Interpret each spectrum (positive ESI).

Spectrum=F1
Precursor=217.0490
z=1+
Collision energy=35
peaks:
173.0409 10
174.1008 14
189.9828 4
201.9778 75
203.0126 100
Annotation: Ion formula probably C12H9O4+. A better scan would help confirm this. Some main peaks are unassigned, so the spectrum may be mixed. RT 4288 s.

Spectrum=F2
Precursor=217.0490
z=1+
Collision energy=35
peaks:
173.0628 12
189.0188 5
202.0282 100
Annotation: Ion formula probably C12H9O4+. Some main peaks are unassigned, so the spectrum may be mixed. RT 4286 s.

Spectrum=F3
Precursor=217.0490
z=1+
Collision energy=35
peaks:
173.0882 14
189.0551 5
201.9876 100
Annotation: Ion formula probably C12H9O4+. A better scan would help confirm this. Some main peaks are unassigned, so the spectrum may be mixed. RT 4284 s.

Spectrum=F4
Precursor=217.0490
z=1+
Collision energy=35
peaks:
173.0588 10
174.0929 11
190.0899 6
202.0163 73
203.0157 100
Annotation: Ion formula probably C12H9O4+. A better scan would help confirm this. Some main peaks are unassigned, so the spectrum may be mixed. RT 4284 s.

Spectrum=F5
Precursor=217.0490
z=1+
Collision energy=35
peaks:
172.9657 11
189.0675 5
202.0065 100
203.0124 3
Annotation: Ion formula probably C12H9O4+. A better scan would help confirm this. Some main peaks are unassigned, so the spectrum may be mixed. RT 4285 s.

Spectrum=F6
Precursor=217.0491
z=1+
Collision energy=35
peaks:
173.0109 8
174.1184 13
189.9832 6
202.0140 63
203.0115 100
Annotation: Ion formula probably C12H9O4+. A better scan would help confirm this. Some main peaks are unassigned, so the spectrum may be mixed. RT 4283 s.

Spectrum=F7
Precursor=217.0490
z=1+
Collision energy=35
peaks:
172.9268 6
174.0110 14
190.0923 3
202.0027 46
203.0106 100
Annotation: Ion formula probably C12H9O4+. A better scan would help confirm this. Some main peaks are unassigned, so the spectrum may be mixed. RT 4286 s.

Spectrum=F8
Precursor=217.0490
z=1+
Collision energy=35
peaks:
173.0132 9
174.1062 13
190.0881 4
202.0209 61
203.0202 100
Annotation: Ion formula probably C12H9O4+. A better scan would help confirm this. Some main peaks are unassigned, so the spectrum may be mixed. RT 4287 s.

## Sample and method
Listed for the study as a whole: Petroselinum crispum, blank sample
Instrument: LTQ-FT (Thermo Fisher Scientific)
Run details: treatment: cultivation shelf grown, 34S labeled; organism: Petroselinum crispum; tissue: shoot; cultivar: Paramount
Dataset: LC-MS analysis of parsley
